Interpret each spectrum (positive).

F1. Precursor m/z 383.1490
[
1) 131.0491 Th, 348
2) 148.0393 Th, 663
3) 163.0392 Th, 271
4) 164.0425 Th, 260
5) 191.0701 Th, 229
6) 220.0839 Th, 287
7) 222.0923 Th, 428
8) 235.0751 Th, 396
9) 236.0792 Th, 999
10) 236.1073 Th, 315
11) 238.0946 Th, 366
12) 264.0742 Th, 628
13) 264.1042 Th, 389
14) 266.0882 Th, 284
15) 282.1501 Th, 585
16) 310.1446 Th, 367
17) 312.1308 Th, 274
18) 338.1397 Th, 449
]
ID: Tentative composition C22H23O6+. A better scan would help confirm this. Much of the strong signal is not assigned to this ion. Eluted at 522 s.

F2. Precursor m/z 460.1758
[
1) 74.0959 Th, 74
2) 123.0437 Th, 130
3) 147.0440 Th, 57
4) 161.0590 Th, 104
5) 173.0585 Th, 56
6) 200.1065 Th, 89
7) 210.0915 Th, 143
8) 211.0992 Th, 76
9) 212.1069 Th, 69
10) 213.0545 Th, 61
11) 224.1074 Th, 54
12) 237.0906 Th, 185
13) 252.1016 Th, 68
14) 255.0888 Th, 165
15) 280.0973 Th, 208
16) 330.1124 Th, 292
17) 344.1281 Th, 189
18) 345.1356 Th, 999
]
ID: Tentative composition C27H26NO6+. (p = 0.63). Eluted at 524 s.
Peaks: 74.0959 C4H12N+; 123.0437 C7H7O2+; 147.0440 C9H7O2+; 161.0590 C10H9O2+; 173.0585 C11H9O2+; 200.1065 C13H14NO+; 210.0915 C14H12NO+; 212.1069 C14H14NO+; 213.0545 C13H9O3+; 224.1074 C15H14NO+; 237.0906 C16H13O2+; 252.1016 C16H14NO2+; 255.0888 C15H13NO3+•; 330.1124 C21H16NO3+; 344.1281 C22H18NO3+; 345.1356 C22H19NO3+•

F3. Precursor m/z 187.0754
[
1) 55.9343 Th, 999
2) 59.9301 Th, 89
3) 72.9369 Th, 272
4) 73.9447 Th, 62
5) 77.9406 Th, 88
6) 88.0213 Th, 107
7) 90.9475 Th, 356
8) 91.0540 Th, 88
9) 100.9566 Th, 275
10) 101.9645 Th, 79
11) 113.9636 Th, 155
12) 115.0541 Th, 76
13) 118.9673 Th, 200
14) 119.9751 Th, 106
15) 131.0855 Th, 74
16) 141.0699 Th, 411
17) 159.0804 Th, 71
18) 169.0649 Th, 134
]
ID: Reads as inorganic or metal-containing ion. (p = 0.80). Eluted at 530 s.

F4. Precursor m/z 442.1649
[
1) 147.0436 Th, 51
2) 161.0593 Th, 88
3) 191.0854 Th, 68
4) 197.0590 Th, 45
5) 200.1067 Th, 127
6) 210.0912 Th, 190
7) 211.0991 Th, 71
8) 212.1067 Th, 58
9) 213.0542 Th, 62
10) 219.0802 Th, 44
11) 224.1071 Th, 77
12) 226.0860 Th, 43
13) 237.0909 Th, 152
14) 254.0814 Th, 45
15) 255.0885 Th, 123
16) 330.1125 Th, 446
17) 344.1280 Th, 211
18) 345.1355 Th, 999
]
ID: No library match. Ranked ion formulas (unconfirmed): C27H24NO5+ 0.87. Assuming C27H24NO5+: fragments: 344.1280 C22H18NO3+, 330.1125 C21H16NO3+, 254.0814 C15H12NO3+, 237.0909 C16H13O2+, 226.0860 C14H12NO2+, 224.1071 C15H14NO+, 219.0802 C16H11O+, 213.0542 C13H9O3+, 212.1067 C14H14NO+, 210.0912 C14H12NO+, 200.1067 C13H14NO+, 197.0590 C13H9O2+, 191.0854 C15H11+, 161.0593 C10H9O2+, 147.0436 C9H7O2+. Eluted at 523 s.

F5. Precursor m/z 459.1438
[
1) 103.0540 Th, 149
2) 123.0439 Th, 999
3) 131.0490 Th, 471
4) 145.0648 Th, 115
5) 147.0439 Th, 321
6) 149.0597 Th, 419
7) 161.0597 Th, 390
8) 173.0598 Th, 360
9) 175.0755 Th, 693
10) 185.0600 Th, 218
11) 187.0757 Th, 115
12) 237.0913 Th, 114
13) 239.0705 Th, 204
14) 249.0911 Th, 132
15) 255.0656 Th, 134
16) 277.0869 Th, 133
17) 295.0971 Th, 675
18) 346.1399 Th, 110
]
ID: Tentative composition C27H23O7+. (p = 0.78). Eluted at 527 s.
Peaks: 103.0540 C8H7+; 123.0439 C7H7O2+; 131.0490 C9H7O+; 145.0648 C10H9O+; 147.0439 C9H7O2+; 149.0597 C9H9O2+; 161.0597 C10H9O2+; 173.0598 C11H9O2+; 175.0755 C11H11O2+; 185.0600 C12H9O2+; 187.0757 C12H11O2+; 237.0913 C16H13O2+; 239.0705 C15H11O3+; 249.0911 C17H13O2+; 255.0656 C15H11O4+

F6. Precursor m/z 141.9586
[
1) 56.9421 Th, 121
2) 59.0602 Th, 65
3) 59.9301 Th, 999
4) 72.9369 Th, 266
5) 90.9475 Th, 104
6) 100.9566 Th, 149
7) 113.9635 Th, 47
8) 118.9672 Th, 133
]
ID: Reads as inorganic or metal-containing ion. (p = 0.80). Eluted at 531 s.

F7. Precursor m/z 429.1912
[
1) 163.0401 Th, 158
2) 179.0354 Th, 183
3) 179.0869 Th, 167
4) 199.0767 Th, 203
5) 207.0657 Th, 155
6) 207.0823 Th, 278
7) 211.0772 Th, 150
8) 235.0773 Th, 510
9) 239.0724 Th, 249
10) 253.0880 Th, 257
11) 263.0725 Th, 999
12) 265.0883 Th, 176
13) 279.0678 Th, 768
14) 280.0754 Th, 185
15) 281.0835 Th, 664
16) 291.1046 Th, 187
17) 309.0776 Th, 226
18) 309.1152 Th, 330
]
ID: Tentative composition C24H29O7+. A better scan would help confirm this. Eluted at 525 s.

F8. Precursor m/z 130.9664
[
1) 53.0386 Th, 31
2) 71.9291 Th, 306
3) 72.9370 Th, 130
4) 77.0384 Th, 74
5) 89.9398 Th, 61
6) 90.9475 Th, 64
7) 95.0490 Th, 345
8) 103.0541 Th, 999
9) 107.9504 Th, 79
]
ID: Reads as inorganic or metal-containing ion. A better scan would help confirm this. (p = 0.78). Eluted at 527 s.

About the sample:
Source: Piper
Acquired on: Orbitrap ID-X
Preparation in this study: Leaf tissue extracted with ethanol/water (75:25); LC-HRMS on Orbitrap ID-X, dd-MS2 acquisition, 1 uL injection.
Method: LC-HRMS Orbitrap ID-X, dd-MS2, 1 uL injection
Extract: ethanol/water 75:25
Material: leaf
Project: Piper Plants LC-HRMS Screening
Tags: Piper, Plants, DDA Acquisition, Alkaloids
